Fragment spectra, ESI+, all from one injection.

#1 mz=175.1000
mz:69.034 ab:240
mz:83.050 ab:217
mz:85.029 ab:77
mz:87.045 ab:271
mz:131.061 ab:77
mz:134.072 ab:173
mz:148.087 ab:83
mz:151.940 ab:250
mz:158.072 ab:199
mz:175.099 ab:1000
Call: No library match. No formula scored well. By mass alone: 131.061 C8H7N2+. Retention 354 s.

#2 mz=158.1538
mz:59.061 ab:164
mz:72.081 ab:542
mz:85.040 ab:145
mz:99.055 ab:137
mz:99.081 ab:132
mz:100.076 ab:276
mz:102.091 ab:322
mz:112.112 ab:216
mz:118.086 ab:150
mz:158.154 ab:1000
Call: Ion C9H20NO+, likely [M+H]+ of C9H19NO; structure open. (p = 0.77). Retention 354 s.
Peak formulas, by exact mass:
m/z 72.081 C4H10N+
m/z 99.081 C6H11O+
m/z 100.076 C5H10NO+
m/z 102.091 C5H12NO+
m/z 112.112 C7H14N+
m/z 158.154 precursor

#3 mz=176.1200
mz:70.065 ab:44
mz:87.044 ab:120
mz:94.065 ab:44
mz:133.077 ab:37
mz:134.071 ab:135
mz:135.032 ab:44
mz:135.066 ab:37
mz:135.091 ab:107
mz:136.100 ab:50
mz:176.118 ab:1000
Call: Ion formula probably C10H14N3+. (p = 0.89). Retention 355 s.
Peak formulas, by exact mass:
m/z 70.065 C4H8N+
m/z 94.065 C6H8N+
m/z 133.077 C8H9N2+
m/z 134.071 C7H8N3+
m/z 135.091 C8H11N2+
m/z 136.100 C8H12N2+•
m/z 176.118 precursor

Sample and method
Source given for the study: environmental samples
MS platform: Q Exactive
Preparation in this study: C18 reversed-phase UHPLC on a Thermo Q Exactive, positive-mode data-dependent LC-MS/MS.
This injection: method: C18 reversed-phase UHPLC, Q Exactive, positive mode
Project: EMP 500 Metabolomics
Repository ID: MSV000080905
